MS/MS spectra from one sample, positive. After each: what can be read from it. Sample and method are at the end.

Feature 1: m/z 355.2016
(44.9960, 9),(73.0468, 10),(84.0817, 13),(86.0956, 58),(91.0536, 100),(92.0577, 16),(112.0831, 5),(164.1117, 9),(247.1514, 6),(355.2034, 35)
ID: Tentative composition C21H27N2O3+. A better scan would help confirm this. RT = 18.0 min.
Peak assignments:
  44.9960 = CHO2+
  84.0817 = C5H10N+
  86.0956 = C5H12N+
  91.0536 = C7H7+
  355.2034 = precursor

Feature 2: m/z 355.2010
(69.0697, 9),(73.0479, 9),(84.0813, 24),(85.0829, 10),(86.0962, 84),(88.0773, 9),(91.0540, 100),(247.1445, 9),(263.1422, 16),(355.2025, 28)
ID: Tentative composition C21H27N2O3+. A better scan would help confirm this. RT = 18.0 min.
Peak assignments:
  69.0697 = C5H9+
  84.0813 = C5H10N+
  86.0962 = C5H12N+
  91.0540 = C7H7+
  247.1445 = C14H19N2O2+
  263.1422 = C19H19O+ (loss of C2H8N2O2)
  355.2025 = precursor

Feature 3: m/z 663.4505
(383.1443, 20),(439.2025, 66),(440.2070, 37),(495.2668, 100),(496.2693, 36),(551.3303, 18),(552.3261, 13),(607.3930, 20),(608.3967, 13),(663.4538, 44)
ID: [M+H]+ of C42H63O4P; a weak lead is Tris(2,4-di-tert-butylphenyl)phosphate, CC(C)(C)c1ccc(OP(=O)(Oc2ccc(C(C)(C)C)cc2C(C)(C)C)Oc2ccc(C(C)(C)C)cc2C(C)(C)C)c(C(C)(C)C)c1 or something close to it. RT = 18.1 min.
Ranked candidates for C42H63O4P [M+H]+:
  0.41 Tris(2,4-di-tert-butylphenyl)phosphate, CC(C)(C)c1ccc(OP(=O)(Oc2ccc(C(C)(C)C)cc2C(C)(C)C)Oc2ccc(C(C)(C)C)cc2C(C)(C)C)c(C(C)(C)C)c1
  0.04 tris(3,5-ditert-butylphenyl) phosphate, CC(C)(C)c1cc(OP(=O)(Oc2cc(C(C)(C)C)cc(C(C)(C)C)c2)Oc2cc(C(C)(C)C)cc(C(C)(C)C)c2)cc(C(C)(C)C)c1
  0.55 other
Peak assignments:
  439.2025 = C26H32O4P+
  495.2668 = C30H40O4P+
  551.3303 = C34H48O4P+
  607.3930 = C38H56O4P+ (loss of C4H8)
  608.3967 = C38H57O4P+•
  663.4538 = precursor

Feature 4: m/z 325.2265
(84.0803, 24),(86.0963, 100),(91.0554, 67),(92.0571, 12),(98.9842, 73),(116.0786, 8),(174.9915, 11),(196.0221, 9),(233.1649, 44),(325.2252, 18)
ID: The ion is C21H29N2O+. A better scan would help confirm this. RT = 18.1 min.
Peak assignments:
  84.0803 = C5H10N+
  86.0963 = C5H12N+
  233.1649 = C14H21N2O+ (loss of C7H8)
  325.2252 = precursor

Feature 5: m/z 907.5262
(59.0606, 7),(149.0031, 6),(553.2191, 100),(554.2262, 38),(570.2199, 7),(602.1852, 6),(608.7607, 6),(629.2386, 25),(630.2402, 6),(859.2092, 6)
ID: Tentative composition C55H72N4NaO6+. Class: Tetrapyrroles and derivatives. RT = 18.2 min.
Ranked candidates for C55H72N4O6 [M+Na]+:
  0.17 Pheophytin-b, C=Cc1c(C)c2cc3nc(c4c5[nH]c(cc6nc(cc1[nH]2)C(C=O)=C6CC)c(C)c5C(=O)C4C(=O)OC)C(CCC(=O)OCC=C(C)CCCC(C)CCCC(C)CCCC(C)C)C3C
  0.03 C=Cc1c(C=O)c2cc3nc(c4c5[nH]c(cc6nc(cc1[nH]2)C(C)=C6CC)c(C)c5C(=O)C4C(=O)OC)C(CCC(=O)OCC=C(C)CCCC(C)CCCC(C)CCCC(C)C)C3C
  0.80 other
Peak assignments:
  59.0606 = C2H7N2+

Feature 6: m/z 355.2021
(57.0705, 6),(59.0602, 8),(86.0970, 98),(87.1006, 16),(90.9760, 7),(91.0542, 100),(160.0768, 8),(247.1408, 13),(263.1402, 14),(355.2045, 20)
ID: Tentative composition C21H27N2O3+. A better scan would help confirm this. RT = 18.2 min.
Peak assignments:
  57.0705 = C4H9+
  59.0602 = C2H7N2+
  86.0970 = C5H12N+
  91.0542 = C7H7+
  263.1402 = C14H19N2O3+ (loss of C7H8)
  355.2045 = precursor

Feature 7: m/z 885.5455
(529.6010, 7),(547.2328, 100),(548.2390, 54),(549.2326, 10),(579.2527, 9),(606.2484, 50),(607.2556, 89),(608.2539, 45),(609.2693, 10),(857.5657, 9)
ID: Ion C55H73N4O6+, likely [M+H]+ of C55H72N4O6; structure open. Class: Tetrapyrroles and derivatives. RT = 18.2 min.
Ranked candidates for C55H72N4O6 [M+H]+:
  0.30 C=CC1=C(C)C2=NC1=CC1=NC(=C(CC)C1=CO)C=c1[nH]c3c(c1C)C(=O)C(C(=O)OC)C=3C1=NC(=C2)C(C)C1CCC(=O)OCC=C(C)CCCC(C)CCCC(C)CCCC(C)C
  0.07 C=CC1=C(C)C2=NC1=CC1=NC(=CC3=NC4=C(C5=NC(=C2)C(C)C5CCC(=O)OCC=C(C)CCCC(C)CCCC(C)CCCC(C)C)C(O)(C(=O)OC)C(=O)C4=C3C)C(CC)=C1C
  0.04 C=CC1=C2C=C3N=C(C=c4[nH]c5c(c4C)C(=O)C(C(=O)OC)C=5C4=NC(=CC(=N2)C1=CO)C(C)C4CCC(=O)OCC=C(C)CCCC(C)CCCC(C)CCCC(C)C)C(CC)=C3C
  0.59 other
Peak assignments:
  547.2328 = C33H31N4O4+
  548.2390 = C35H34NO5+
  606.2484 = C35H34N4O6+•
  607.2556 = C35H35N4O6+
  609.2693 = C35H37N4O6+

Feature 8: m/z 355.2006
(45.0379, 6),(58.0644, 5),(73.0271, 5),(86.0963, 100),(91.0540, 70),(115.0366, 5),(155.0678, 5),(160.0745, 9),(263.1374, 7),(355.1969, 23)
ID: Tentative composition C21H27N2O3+. A better scan would help confirm this. RT = 18.2 min.
Peak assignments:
  58.0644 = C3H8N+
  86.0963 = C5H12N+
  91.0540 = C7H7+
  160.0745 = C10H10NO+
  263.1374 = C14H19N2O3+ (loss of C7H8)

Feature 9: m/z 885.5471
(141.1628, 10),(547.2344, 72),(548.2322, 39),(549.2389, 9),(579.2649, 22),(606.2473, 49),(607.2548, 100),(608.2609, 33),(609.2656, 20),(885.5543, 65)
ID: Ion C55H73N4O6+, likely [M+H]+ of C55H72N4O6; structure open. Class: Tetrapyrroles and derivatives. RT = 18.2 min.
Ranked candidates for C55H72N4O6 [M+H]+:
  0.30 C=CC1=C(C)C2=NC1=CC1=NC(=C(CC)C1=CO)C=c1[nH]c3c(c1C)C(=O)C(C(=O)OC)C=3C1=NC(=C2)C(C)C1CCC(=O)OCC=C(C)CCCC(C)CCCC(C)CCCC(C)C
  0.07 C=CC1=C(C)C2=NC1=CC1=NC(=CC3=NC4=C(C5=NC(=C2)C(C)C5CCC(=O)OCC=C(C)CCCC(C)CCCC(C)CCCC(C)C)C(O)(C(=O)OC)C(=O)C4=C3C)C(CC)=C1C
  0.04 C=CC1=C2C=C3N=C(C=c4[nH]c5c(c4C)C(=O)C(C(=O)OC)C=5C4=NC(=CC(=N2)C1=CO)C(C)C4CCC(=O)OCC=C(C)CCCC(C)CCCC(C)CCCC(C)C)C(CC)=C3C
  0.59 other
Peak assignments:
  141.1628 = C10H21+
  547.2344 = C33H31N4O4+
  548.2322 = C34H32N2O5+•
  606.2473 = C35H34N4O6+•
  607.2548 = C35H35N4O6+
  885.5543 = precursor

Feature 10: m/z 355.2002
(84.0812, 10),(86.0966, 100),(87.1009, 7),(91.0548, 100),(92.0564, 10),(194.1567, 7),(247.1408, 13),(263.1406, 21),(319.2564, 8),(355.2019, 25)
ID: Tentative composition C21H27N2O3+. A better scan would help confirm this. RT = 18.2 min.
Peak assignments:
  84.0812 = C5H10N+
  86.0966 = C5H12N+
  91.0548 = C7H7+
  355.2019 = precursor

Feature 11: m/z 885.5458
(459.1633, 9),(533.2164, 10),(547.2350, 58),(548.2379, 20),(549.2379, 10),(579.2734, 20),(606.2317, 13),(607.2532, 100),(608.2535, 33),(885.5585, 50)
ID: Ion C55H73N4O6+, likely [M+H]+ of C55H72N4O6; structure open. RT = 18.2 min.
Ranked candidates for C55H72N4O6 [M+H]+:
  0.30 C=CC1=C(C)C2=NC1=CC1=NC(=C(CC)C1=CO)C=c1[nH]c3c(c1C)C(=O)C(C(=O)OC)C=3C1=NC(=C2)C(C)C1CCC(=O)OCC=C(C)CCCC(C)CCCC(C)CCCC(C)C
  0.07 C=CC1=C(C)C2=NC1=CC1=NC(=CC3=NC4=C(C5=NC(=C2)C(C)C5CCC(=O)OCC=C(C)CCCC(C)CCCC(C)CCCC(C)C)C(O)(C(=O)OC)C(=O)C4=C3C)C(CC)=C1C
  0.04 C=CC1=C2C=C3N=C(C=c4[nH]c5c(c4C)C(=O)C(C(=O)OC)C=5C4=NC(=CC(=N2)C1=CO)C(C)C4CCC(=O)OCC=C(C)CCCC(C)CCCC(C)CCCC(C)C)C(CC)=C3C
  0.59 other
Peak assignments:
  459.1633 = C25H23N4O5+
  533.2164 = C32H29N4O4+
  547.2350 = C33H31N4O4+
  579.2734 = C37H39O6+
  607.2532 = C35H35N4O6+
  885.5585 = precursor

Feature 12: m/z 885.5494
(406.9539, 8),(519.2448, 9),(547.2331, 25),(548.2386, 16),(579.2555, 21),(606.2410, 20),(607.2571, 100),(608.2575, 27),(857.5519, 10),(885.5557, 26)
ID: Ion C55H73N4O6+, likely [M+H]+ of C55H72N4O6; structure open. Class: Tetrapyrroles and derivatives. RT = 18.2 min.
Ranked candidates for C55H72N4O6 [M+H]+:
  0.30 C=CC1=C(C)C2=NC1=CC1=NC(=C(CC)C1=CO)C=c1[nH]c3c(c1C)C(=O)C(C(=O)OC)C=3C1=NC(=C2)C(C)C1CCC(=O)OCC=C(C)CCCC(C)CCCC(C)CCCC(C)C
  0.07 C=CC1=C(C)C2=NC1=CC1=NC(=CC3=NC4=C(C5=NC(=C2)C(C)C5CCC(=O)OCC=C(C)CCCC(C)CCCC(C)CCCC(C)C)C(O)(C(=O)OC)C(=O)C4=C3C)C(CC)=C1C
  0.04 C=CC1=C2C=C3N=C(C=c4[nH]c5c(c4C)C(=O)C(C(=O)OC)C=5C4=NC(=CC(=N2)C1=CO)C(C)C4CCC(=O)OCC=C(C)CCCC(C)CCCC(C)CCCC(C)C)C(CC)=C3C
  0.59 other
Peak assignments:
  547.2331 = C33H31N4O4+
  548.2386 = C33H32N4O4+•
  607.2571 = C35H35N4O6+
  857.5519 = C54H73N4O5+ (loss of CO)
  885.5557 = precursor

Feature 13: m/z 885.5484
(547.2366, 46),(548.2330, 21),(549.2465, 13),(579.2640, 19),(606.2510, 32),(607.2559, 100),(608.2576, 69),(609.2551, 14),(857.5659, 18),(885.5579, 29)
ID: Ion C55H73N4O6+, likely [M+H]+ of C55H72N4O6; structure open. Class: Tetrapyrroles and derivatives. RT = 18.3 min.
Ranked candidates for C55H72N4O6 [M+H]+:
  0.30 C=CC1=C(C)C2=NC1=CC1=NC(=C(CC)C1=CO)C=c1[nH]c3c(c1C)C(=O)C(C(=O)OC)C=3C1=NC(=C2)C(C)C1CCC(=O)OCC=C(C)CCCC(C)CCCC(C)CCCC(C)C
  0.07 C=CC1=C(C)C2=NC1=CC1=NC(=CC3=NC4=C(C5=NC(=C2)C(C)C5CCC(=O)OCC=C(C)CCCC(C)CCCC(C)CCCC(C)C)C(O)(C(=O)OC)C(=O)C4=C3C)C(CC)=C1C
  0.04 C=CC1=C2C=C3N=C(C=c4[nH]c5c(c4C)C(=O)C(C(=O)OC)C=5C4=NC(=CC(=N2)C1=CO)C(C)C4CCC(=O)OCC=C(C)CCCC(C)CCCC(C)CCCC(C)C)C(CC)=C3C
  0.59 other
Peak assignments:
  547.2366 = C33H31N4O4+
  548.2330 = C34H32N2O5+•
  549.2465 = C33H33N4O4+
  579.2640 = C36H37NO6+•
  607.2559 = C35H35N4O6+
  885.5579 = precursor

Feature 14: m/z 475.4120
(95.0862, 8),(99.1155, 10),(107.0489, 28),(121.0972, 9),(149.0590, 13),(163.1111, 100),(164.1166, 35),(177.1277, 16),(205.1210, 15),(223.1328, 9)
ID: Tentative composition C31H55O3+. Class: Fatty Acyls. RT = 18.3 min.
Ranked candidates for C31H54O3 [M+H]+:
  0.34 octadecyl 3-(3-tert-butyl-4-hydroxyphenyl)propanoate, CCCCCCCCCCCCCCCCCCOC(=O)CCc1ccc(O)c(C(C)(C)C)c1
  0.09 octadecyl 3-(4-tert-butyl-2-hydroxyphenyl)propanoate, CCCCCCCCCCCCCCCCCCOC(=O)CCc1ccc(C(C)(C)C)cc1O
  0.08 octadecyl 3-(2-butyl-4-hydroxyphenyl)propanoate, CCCCCCCCCCCCCCCCCCOC(=O)CCc1ccc(O)cc1CCCC
  0.07 octadecan-2-yl 3-(3-tert-butyl-4-hydroxyphenyl)propanoate, CCCCCCCCCCCCCCCCC(C)OC(=O)CCc1ccc(O)c(C(C)(C)C)c1
  0.06 octadecyl 3-(2-tert-butyl-4-hydroxyphenyl)propanoate, CCCCCCCCCCCCCCCCCCOC(=O)CCc1ccc(O)cc1C(C)(C)C
  0.36 other
Peak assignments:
  95.0862 = C7H11+
  107.0489 = C7H7O+
  149.0590 = C9H9O2+
  163.1111 = C11H15O+
  177.1277 = C12H17O+
  205.1210 = C13H17O2+
  223.1328 = C13H19O3+

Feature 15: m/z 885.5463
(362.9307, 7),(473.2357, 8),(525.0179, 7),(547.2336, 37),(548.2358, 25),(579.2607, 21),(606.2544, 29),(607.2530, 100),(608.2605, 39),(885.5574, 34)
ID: Ion C55H73N4O6+, likely [M+H]+ of C55H72N4O6; structure open. Class: Tetrapyrroles and derivatives. RT = 18.3 min.
Ranked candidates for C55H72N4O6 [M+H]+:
  0.30 C=CC1=C(C)C2=NC1=CC1=NC(=C(CC)C1=CO)C=c1[nH]c3c(c1C)C(=O)C(C(=O)OC)C=3C1=NC(=C2)C(C)C1CCC(=O)OCC=C(C)CCCC(C)CCCC(C)CCCC(C)C
  0.07 C=CC1=C(C)C2=NC1=CC1=NC(=CC3=NC4=C(C5=NC(=C2)C(C)C5CCC(=O)OCC=C(C)CCCC(C)CCCC(C)CCCC(C)C)C(O)(C(=O)OC)C(=O)C4=C3C)C(CC)=C1C
  0.04 C=CC1=C2C=C3N=C(C=c4[nH]c5c(c4C)C(=O)C(C(=O)OC)C=5C4=NC(=CC(=N2)C1=CO)C(C)C4CCC(=O)OCC=C(C)CCCC(C)CCCC(C)CCCC(C)C)C(CC)=C3C
  0.59 other
Peak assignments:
  473.2357 = C31H29N4O+
  547.2336 = C33H31N4O4+
  579.2607 = C34H35N4O5+
  607.2530 = C35H35N4O6+
  608.2605 = C35H36N4O6+•
  885.5574 = precursor

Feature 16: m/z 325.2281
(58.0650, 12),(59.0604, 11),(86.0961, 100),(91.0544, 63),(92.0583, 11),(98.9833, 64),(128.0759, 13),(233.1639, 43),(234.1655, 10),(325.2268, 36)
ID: Likely Denatonium, CC[N+](CC)(CC(=O)Nc1c(C)cccc1C)Cc1ccccc1 (C21H29N2O, [M]+). Class: Carboxylic acids and derivatives. RT = 18.3 min.
Ranked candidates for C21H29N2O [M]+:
  0.86 Denatonium, CC[N+](CC)(CC(=O)Nc1c(C)cccc1C)Cc1ccccc1
  0.14 other
Peak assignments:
  58.0650 = C3H8N+
  59.0604 = C2H7N2+
  86.0961 = C5H12N+
  91.0544 = C7H7+ benzyl/tropylium
  233.1639 = C14H21N2O+ (loss of C7H8)
  325.2268 = precursor

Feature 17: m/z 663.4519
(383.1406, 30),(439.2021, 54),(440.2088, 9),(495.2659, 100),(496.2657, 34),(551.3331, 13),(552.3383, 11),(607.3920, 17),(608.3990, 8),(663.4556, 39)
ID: Likely Tris(2,4-di-tert-butylphenyl)phosphate, CC(C)(C)c1ccc(OP(=O)(Oc2ccc(C(C)(C)C)cc2C(C)(C)C)Oc2ccc(C(C)(C)C)cc2C(C)(C)C)c(C(C)(C)C)c1 (C42H63O4P, [M+H]+). RT = 18.3 min.
Ranked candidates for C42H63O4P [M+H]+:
  0.82 Tris(2,4-di-tert-butylphenyl)phosphate, CC(C)(C)c1ccc(OP(=O)(Oc2ccc(C(C)(C)C)cc2C(C)(C)C)Oc2ccc(C(C)(C)C)cc2C(C)(C)C)c(C(C)(C)C)c1
  0.18 other
Peak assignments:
  383.1406 = C22H24O4P+
  439.2021 = C26H32O4P+
  495.2659 = C30H40O4P+
  552.3383 = C34H49O4P+•
  607.3920 = C38H56O4P+ (loss of C4H8)
  663.4556 = precursor

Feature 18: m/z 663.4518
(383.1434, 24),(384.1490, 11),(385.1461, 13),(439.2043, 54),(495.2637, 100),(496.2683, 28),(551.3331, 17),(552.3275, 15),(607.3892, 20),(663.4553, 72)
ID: Likely Tris(2,4-di-tert-butylphenyl)phosphate, CC(C)(C)c1ccc(OP(=O)(Oc2ccc(C(C)(C)C)cc2C(C)(C)C)Oc2ccc(C(C)(C)C)cc2C(C)(C)C)c(C(C)(C)C)c1 (C42H63O4P, [M+H]+). Class: Organic phosphoric acids and derivatives. A better scan would help confirm this. RT = 18.3 min.
Ranked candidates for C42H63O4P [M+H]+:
  0.77 Tris(2,4-di-tert-butylphenyl)phosphate, CC(C)(C)c1ccc(OP(=O)(Oc2ccc(C(C)(C)C)cc2C(C)(C)C)Oc2ccc(C(C)(C)C)cc2C(C)(C)C)c(C(C)(C)C)c1
  0.03 tris(3,5-ditert-butylphenyl) phosphate, CC(C)(C)c1cc(OP(=O)(Oc2cc(C(C)(C)C)cc(C(C)(C)C)c2)Oc2cc(C(C)(C)C)cc(C(C)(C)C)c2)cc(C(C)(C)C)c1
  0.20 other
Peak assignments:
  439.2043 = C26H32O4P+
  495.2637 = C30H40O4P+
  607.3892 = C38H56O4P+ (loss of C4H8)
  663.4553 = precursor

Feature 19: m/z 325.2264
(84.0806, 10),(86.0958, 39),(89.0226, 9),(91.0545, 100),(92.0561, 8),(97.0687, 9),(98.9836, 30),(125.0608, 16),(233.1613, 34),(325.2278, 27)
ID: The ion is C21H29N2O+. A better scan would help confirm this. RT = 18.3 min.
Peak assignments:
  84.0806 = C5H10N+
  86.0958 = C5H12N+
  91.0545 = C7H7+
  325.2278 = precursor

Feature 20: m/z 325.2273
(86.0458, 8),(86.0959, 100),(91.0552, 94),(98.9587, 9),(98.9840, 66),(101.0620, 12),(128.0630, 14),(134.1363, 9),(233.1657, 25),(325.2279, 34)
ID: The ion is C21H29N2O+. A better scan would help confirm this. RT = 18.3 min

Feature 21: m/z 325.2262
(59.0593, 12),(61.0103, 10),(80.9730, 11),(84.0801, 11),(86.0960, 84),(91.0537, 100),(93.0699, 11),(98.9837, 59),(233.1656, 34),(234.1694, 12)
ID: Likely Denatonium, CC[N+](CC)(CC(=O)Nc1c(C)cccc1C)Cc1ccccc1 (C21H29N2O, [M]+). Class: Carboxylic acids and derivatives. RT = 18.4 min.
Ranked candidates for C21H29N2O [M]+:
  0.87 Denatonium, CC[N+](CC)(CC(=O)Nc1c(C)cccc1C)Cc1ccccc1
  0.13 other
Peak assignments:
  59.0593 = C2H7N2+
  84.0801 = C5H10N+
  86.0960 = C5H12N+
  91.0537 = C7H7+ benzyl/tropylium
  93.0699 = C7H9+
  233.1656 = C14H21N2O+ (loss of C7H8)

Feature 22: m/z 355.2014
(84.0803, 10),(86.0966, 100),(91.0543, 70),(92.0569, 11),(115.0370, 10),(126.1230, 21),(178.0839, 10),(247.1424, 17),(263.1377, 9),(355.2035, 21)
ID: Tentative composition C21H27N2O3+. A better scan would help confirm this. RT = 18.4 min.
Peak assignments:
  84.0803 = C5H10N+
  86.0966 = C5H12N+
  91.0543 = C7H7+
  247.1424 = C14H19N2O2+
  263.1377 = C14H19N2O3+ (loss of C7H8)
  355.2035 = precursor

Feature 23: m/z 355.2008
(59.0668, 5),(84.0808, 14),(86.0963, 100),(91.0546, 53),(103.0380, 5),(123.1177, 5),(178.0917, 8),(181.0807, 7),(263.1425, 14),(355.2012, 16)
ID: Tentative composition C21H27N2O3+. A better scan would help confirm this. RT = 18.4 min.
Peak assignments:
  84.0808 = C5H10N+
  86.0963 = C5H12N+
  91.0546 = C7H7+
  103.0380 = C4H7O3+
  123.1177 = C9H15+
  263.1425 = C19H19O+ (loss of C2H8N2O2)
  355.2012 = precursor

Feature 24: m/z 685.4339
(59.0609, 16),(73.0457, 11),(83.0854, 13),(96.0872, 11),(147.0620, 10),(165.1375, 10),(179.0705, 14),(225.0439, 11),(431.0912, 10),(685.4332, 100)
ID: The ion is C42H63NaO4P+. Another ion of the same compound would help confirm this. RT = 18.4 min

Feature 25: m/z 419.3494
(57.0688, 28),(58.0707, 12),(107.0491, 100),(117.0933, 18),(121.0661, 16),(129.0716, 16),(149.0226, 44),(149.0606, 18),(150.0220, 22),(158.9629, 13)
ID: Ion C27H47O3+, likely [M+H]+ of C27H46O3; structure open. RT = 18.5 min

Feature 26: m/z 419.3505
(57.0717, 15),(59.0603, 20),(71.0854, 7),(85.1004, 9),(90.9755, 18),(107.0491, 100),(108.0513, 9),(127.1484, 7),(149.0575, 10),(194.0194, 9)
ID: [M+H]+ of C27H46O3; a weak lead is octadecyl 3-(4-hydroxyphenyl)propanoate, CCCCCCCCCCCCCCCCCCOC(=O)CCc1ccc(O)cc1 or something close to it. A better scan would help confirm this. RT = 18.5 min.
Ranked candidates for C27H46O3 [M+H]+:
  0.57 octadecyl 3-(4-hydroxyphenyl)propanoate, CCCCCCCCCCCCCCCCCCOC(=O)CCc1ccc(O)cc1
  0.05 3-(4-octadecoxyphenyl)propanoic acid, CCCCCCCCCCCCCCCCCCOc1ccc(CCC(=O)O)cc1
  0.38 other
Peak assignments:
  71.0854 = C5H11+
  85.1004 = C6H13+
  107.0491 = C7H7O+
  127.1484 = C9H19+

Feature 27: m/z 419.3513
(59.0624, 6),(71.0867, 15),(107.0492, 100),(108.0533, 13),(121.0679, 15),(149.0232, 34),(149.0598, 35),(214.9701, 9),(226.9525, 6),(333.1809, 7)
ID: Ion C27H47O3+, likely [M+H]+ of C27H46O3; structure open. Class: Fatty Acyls. A better scan would help confirm this. RT = 18.5 min.
Ranked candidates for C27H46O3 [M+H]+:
  0.29 octadecyl 3-(4-hydroxyphenyl)propanoate, CCCCCCCCCCCCCCCCCCOC(=O)CCc1ccc(O)cc1
  0.71 other
Peak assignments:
  107.0492 = C7H7O+
  149.0598 = C9H9O2+

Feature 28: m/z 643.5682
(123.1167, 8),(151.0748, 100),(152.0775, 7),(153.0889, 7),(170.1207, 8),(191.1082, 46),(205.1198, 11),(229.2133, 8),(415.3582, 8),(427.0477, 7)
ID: Tentative composition C42H75O4+. A better scan would help confirm this. RT = 18.5 min.
Peak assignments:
  123.1167 = C9H15+
  151.0748 = C9H11O2+
  415.3582 = C28H47O2+

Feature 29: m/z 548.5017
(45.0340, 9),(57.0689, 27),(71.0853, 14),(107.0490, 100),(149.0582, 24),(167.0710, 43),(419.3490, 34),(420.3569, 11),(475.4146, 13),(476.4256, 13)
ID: [M+NH4]+ of C35H62O3; a weak lead is Irganox 1076, CCCCCCCCCCCCCCCCCCOC(=O)CCc1cc(C(C)(C)C)c(O)c(C(C)(C)C)c1 or something close to it. Class: Fatty Acyls. RT = 18.5 min.
Ranked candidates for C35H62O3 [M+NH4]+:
  0.68 Irganox 1076, CCCCCCCCCCCCCCCCCCOC(=O)CCc1cc(C(C)(C)C)c(O)c(C(C)(C)C)c1
  0.05 octadecyl 3-(2,3-ditert-butyl-4-hydroxyphenyl)propanoate, CCCCCCCCCCCCCCCCCCOC(=O)CCc1ccc(O)c(C(C)(C)C)c1C(C)(C)C
  0.27 other
Peak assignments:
  45.0340 = C2H5O+
  57.0689 = C4H9+
  71.0853 = C5H11+
  107.0490 = C7H7O+
  167.0710 = C9H11O3+
  419.3490 = C27H47O3+
  420.3569 = C27H48O3+•
  475.4146 = C31H55O3+ (loss of C4H11N)

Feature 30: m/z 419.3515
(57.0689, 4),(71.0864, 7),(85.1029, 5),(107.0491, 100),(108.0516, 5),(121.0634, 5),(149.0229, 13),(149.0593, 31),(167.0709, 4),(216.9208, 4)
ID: Ion C27H47O3+, likely [M+H]+ of C27H46O3; structure open. Class: Fatty Acyls. RT = 18.5 min.
Ranked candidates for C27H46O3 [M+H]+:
  0.29 octadecyl 3-(4-hydroxyphenyl)propanoate, CCCCCCCCCCCCCCCCCCOC(=O)CCc1ccc(O)cc1
  0.71 other
Peak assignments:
  57.0689 = C4H9+
  71.0864 = C5H11+
  107.0491 = C7H7O+
  149.0593 = C9H9O2+
  167.0709 = C9H11O3+

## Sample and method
MS platform: Bruker Daltonics maXis series
Study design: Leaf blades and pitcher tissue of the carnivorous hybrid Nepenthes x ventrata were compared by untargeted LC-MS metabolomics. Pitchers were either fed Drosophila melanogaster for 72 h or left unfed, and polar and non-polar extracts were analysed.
Run details: method: diluted 1:10 injection, positive mode; run type: pooled QC
Dataset: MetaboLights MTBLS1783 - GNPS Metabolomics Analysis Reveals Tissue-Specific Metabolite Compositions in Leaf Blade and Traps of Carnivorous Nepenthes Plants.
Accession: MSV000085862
